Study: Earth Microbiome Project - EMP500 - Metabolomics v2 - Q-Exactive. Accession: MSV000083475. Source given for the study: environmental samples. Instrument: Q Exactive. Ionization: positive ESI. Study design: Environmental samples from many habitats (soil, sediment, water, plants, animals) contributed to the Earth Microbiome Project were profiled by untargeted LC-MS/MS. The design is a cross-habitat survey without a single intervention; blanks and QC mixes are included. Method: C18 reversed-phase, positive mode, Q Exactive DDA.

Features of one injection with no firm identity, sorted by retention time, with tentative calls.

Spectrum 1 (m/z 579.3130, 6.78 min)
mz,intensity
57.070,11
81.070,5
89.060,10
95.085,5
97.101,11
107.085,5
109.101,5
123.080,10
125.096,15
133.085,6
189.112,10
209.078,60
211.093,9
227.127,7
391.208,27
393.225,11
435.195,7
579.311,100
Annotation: Ranked ion formulas (unconfirmed): C29H48NaO10+ (score 0.19, explains 92%). Fragments with one fitting formula: 125.096 C8H13O+, 123.080 C8H11O+, 109.101 C8H13+, 107.085 C8H11+, 97.101 C7H13+, 95.085 C7H11+, 89.060 C4H9O2+, 81.070 C6H9+, 57.070 C4H9+. Possible markers: 89.060 (polyethylene glycol unit).

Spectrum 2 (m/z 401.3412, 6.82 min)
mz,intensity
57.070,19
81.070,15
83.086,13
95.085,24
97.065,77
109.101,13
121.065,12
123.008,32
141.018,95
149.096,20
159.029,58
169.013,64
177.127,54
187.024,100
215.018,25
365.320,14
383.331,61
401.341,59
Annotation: Best ion formula, uncertain: C27H45O2+.

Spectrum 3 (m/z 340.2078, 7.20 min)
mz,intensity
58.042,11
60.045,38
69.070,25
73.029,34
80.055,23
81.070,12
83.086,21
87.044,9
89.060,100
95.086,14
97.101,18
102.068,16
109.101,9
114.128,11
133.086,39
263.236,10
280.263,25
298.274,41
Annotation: Fragments with one fitting formula: 133.086 C6H13O3+, 114.128 C7H16N+, 109.101 C8H13+, 97.101 C7H13+, 95.086 C7H11+, 89.060 C4H9O2+, 87.044 C4H7O2+, 83.086 C6H11+, 81.070 C6H9+, 73.029 C3H5O2+, 69.070 C5H9+, 60.045 C2H6NO+. Possible markers: 133.086 (polyethylene glycol unit), 89.060 (polyethylene glycol unit).

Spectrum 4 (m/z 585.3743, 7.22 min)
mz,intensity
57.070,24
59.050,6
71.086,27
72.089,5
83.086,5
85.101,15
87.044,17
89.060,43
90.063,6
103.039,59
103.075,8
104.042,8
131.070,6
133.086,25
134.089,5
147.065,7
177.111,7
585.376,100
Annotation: Ranked ion formulas (unconfirmed): C30H53N2O9+ (score 0.40, explains 83%); C28H58O10P+ (score 0.13, explains 83%). Fragments with one fitting formula: 133.086 C6H13O3+, 131.070 C6H11O3+, 103.075 C5H11O2+, 103.039 C4H7O3+, 89.060 C4H9O2+, 87.044 C4H7O2+, 85.101 C6H13+, 83.086 C6H11+, 71.086 C5H11+, 59.050 C3H7O+, 57.070 C4H9+. Possible markers: 133.086 (polyethylene glycol unit), 89.060 (polyethylene glycol unit).

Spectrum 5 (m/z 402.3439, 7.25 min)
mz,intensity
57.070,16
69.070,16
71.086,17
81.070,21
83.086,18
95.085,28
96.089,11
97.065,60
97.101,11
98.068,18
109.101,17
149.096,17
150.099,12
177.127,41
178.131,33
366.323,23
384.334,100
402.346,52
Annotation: Best ion formula, uncertain: C27H45O2+. The selected precursor is its M+1 isotope peak. (p = 0.63)

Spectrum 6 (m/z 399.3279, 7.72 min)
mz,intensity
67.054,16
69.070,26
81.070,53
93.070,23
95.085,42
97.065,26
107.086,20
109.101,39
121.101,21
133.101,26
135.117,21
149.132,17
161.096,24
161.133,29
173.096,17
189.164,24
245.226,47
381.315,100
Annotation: Fragments with one fitting formula: 161.133 C12H17+, 149.132 C11H17+, 135.117 C10H15+, 133.101 C10H13+, 109.101 C8H13+, 107.086 C8H11+, 97.065 C6H9O+, 95.085 C7H11+, 93.070 C7H9+, 81.070 C6H9+, 69.070 C5H9+, 67.054 C5H7+.

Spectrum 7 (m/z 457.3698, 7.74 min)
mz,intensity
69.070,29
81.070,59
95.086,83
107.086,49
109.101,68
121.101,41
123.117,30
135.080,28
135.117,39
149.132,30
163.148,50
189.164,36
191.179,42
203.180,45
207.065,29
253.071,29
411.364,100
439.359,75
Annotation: Losses from the precursor: H2O to 439.359, CH2O2 to 411.364. Fragments with one fitting formula: 163.148 C12H19+, 149.132 C11H17+, 135.117 C10H15+, 135.080 C9H11O+, 123.117 C9H15+, 109.101 C8H13+, 107.086 C8H11+, 95.086 C7H11+, 81.070 C6H9+, 69.070 C5H9+.

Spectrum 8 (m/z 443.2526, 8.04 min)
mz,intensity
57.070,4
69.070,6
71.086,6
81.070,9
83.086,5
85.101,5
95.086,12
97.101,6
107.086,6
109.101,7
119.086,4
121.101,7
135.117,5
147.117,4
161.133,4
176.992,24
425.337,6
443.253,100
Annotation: Best ion formula, uncertain: C21H41NaO6P+. This ion alone may not settle the call. (p = 0.73).
Peaks:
- m/z 443.253 C21H41NaO6P+ (precursor)
- m/z 176.992 C3H7NaO5P+
- m/z 161.133 C12H17+
- m/z 147.117 C11H15+
- m/z 135.117 C10H15+
- m/z 119.086 C9H11+
- m/z 109.101 C8H13+
- m/z 107.086 C8H11+
- m/z 97.101 C7H13+
- m/z 95.086 C7H11+
- m/z 85.101 C6H13+
- m/z 83.086 C6H11+
- m/z 81.070 C6H9+
- m/z 71.086 C5H11+
- m/z 69.070 C5H9+
- m/z 57.070 C4H9+

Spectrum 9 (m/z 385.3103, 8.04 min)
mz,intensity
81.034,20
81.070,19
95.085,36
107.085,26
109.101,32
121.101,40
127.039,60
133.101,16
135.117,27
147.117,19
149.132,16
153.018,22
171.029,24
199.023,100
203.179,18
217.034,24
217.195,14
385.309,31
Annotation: Ion formula C26H41O2+; adduct and structure open. A better scan would help confirm this. (p = 0.95).
Peaks:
- m/z 385.309 C26H41O2+ (precursor)
- m/z 217.195 C16H25+
- m/z 203.179 C15H23+
- m/z 149.132 C11H17+
- m/z 147.117 C11H15+
- m/z 135.117 C10H15+
- m/z 133.101 C10H13+
- m/z 109.101 C8H13+
- m/z 107.085 C8H11+
- m/z 95.085 C7H11+
- m/z 81.070 C6H9+
- m/z 81.034 C5H5O+

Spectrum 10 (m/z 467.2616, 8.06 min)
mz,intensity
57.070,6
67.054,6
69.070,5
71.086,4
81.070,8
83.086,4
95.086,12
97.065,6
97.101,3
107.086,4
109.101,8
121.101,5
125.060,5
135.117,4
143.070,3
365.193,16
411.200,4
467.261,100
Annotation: Best ion formula, uncertain: C23H40NaO8+. A better scan would help confirm this. (p = 0.78).
Peaks:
- m/z 467.261 C23H40NaO8+ (precursor)
- m/z 365.193 C18H30NaO6+
- m/z 143.070 C7H11O3+
- m/z 135.117 C10H15+
- m/z 125.060 C7H9O2+
- m/z 109.101 C8H13+
- m/z 107.086 C8H11+
- m/z 97.101 C7H13+
- m/z 97.065 C6H9O+
- m/z 95.086 C7H11+
- m/z 83.086 C6H11+
- m/z 81.070 C6H9+
- m/z 71.086 C5H11+
- m/z 69.070 C5H9+
- m/z 67.054 C5H7+
- m/z 57.070 C4H9+

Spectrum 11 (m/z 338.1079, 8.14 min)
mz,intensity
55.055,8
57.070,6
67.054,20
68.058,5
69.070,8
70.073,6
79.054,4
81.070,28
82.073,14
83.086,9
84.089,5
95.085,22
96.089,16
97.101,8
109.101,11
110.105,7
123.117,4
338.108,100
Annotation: Ion C18H18NaO5+, likely [M+Na]+ of C18H18O5; structure open. The selected precursor is its M+1 isotope peak. (p = 0.71)

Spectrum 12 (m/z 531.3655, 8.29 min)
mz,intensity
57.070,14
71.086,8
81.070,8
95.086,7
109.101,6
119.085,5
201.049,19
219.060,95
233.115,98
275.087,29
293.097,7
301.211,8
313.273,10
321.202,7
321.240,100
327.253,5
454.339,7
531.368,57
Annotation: Ion formula C30H52NaO6+; adduct and structure open. A better scan would help confirm this. (p = 0.92).
Peaks:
- m/z 531.368 C30H52NaO6+ (precursor)
- m/z 327.253 C19H35O4+
- m/z 321.240 C18H34NaO3+
- m/z 313.273 C19H37O3+
- m/z 233.115 C12H18NaO3+
- m/z 119.085 C9H11+
- m/z 109.101 C8H13+
- m/z 95.086 C7H11+
- m/z 81.070 C6H9+
- m/z 71.086 C5H11+
- m/z 57.070 C4H9+

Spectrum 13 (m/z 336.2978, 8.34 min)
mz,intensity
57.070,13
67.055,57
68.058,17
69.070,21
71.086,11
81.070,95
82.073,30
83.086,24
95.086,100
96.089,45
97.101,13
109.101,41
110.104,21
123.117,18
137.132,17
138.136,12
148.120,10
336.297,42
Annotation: Best ion formula, uncertain: C22H39O2+. The selected precursor is its M+1 isotope peak. (p = 0.64)

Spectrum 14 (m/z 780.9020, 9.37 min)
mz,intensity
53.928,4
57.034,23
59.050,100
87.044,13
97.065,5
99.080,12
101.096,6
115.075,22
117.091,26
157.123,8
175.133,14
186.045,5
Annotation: Fragments with one fitting formula: 157.123 C9H17O2+, 117.091 C6H13O2+, 115.075 C6H11O2+, 101.096 C6H13O+, 99.080 C6H11O+, 97.065 C6H9O+, 87.044 C4H7O2+, 59.050 C3H7O+, 57.034 C3H5O+.

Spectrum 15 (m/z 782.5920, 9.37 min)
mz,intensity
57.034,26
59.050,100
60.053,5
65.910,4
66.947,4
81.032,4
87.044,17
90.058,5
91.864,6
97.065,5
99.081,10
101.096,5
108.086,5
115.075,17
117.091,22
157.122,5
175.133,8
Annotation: Fragments with one fitting formula: 157.122 C9H17O2+, 117.091 C6H13O2+, 115.075 C6H11O2+, 99.081 C6H11O+, 87.044 C4H7O2+, 59.050 C3H7O+, 57.034 C3H5O+.
